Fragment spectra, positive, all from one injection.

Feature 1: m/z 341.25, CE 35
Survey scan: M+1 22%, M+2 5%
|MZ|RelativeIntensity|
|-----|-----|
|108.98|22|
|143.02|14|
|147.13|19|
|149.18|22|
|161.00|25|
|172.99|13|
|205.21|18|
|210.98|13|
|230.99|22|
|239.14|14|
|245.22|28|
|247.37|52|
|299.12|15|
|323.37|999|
Tentative composition C23H33O2+. This spectrum alone may not be enough to confirm it. Observed at 4862 s.

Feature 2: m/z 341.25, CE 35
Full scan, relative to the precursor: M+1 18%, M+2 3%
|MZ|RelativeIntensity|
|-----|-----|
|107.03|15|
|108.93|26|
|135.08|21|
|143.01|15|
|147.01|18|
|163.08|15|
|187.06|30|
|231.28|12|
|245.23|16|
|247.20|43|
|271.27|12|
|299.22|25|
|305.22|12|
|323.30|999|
Tentative composition C23H33O2+. This spectrum alone may not be enough to confirm it. Observed at 4839 s.

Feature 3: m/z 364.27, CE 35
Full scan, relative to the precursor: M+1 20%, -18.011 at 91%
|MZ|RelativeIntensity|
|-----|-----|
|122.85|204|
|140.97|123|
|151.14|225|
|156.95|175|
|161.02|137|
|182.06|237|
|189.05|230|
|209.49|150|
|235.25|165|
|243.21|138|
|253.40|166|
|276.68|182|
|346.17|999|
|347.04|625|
Tentative composition C18H38NO6+. This spectrum alone may not be enough to confirm it. Observed at 4836 s.

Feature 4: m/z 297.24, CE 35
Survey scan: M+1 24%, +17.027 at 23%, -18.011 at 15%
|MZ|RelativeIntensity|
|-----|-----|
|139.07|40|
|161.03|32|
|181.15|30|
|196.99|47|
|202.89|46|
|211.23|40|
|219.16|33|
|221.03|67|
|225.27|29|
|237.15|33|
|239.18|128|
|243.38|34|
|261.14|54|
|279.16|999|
Tentative composition C18H33O3+. This scan alone may not settle the call. Observed at 4828 s.

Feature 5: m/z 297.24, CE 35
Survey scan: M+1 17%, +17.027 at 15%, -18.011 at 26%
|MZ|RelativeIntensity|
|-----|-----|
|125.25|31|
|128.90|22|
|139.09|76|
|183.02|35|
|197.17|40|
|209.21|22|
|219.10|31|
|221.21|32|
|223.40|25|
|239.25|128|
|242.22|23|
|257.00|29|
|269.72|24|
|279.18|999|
Tentative composition C18H33O3+. This scan alone may not settle the call. Observed at 4880 s.

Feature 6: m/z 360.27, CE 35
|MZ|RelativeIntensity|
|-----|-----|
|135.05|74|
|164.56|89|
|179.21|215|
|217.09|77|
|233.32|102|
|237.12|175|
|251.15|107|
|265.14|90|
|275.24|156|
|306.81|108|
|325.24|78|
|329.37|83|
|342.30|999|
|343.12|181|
Tentative composition C19H38NO5+. This spectrum alone may not be enough to confirm it. The spectrum may be mixed. Observed at 4827 s.

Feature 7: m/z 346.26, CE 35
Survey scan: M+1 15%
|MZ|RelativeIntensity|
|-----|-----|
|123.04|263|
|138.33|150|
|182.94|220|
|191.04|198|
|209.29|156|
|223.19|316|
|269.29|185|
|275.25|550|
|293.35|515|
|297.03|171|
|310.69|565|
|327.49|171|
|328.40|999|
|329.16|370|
Tentative composition C18H36NO5+. This spectrum alone may not be enough to confirm it. Observed at 4870 s.

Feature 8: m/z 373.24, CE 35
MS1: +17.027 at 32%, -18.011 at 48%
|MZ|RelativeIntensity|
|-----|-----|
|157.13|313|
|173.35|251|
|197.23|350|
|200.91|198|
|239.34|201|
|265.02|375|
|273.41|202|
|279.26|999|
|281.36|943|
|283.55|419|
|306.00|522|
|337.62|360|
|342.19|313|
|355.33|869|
Tentative composition C23H33O4+. This spectrum alone may not be enough to confirm it. Observed at 4825 s.

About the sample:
Mass spectrometer: LTQ-FT (Thermo Fisher Scientific)
This injection: blank or medium control
Dataset: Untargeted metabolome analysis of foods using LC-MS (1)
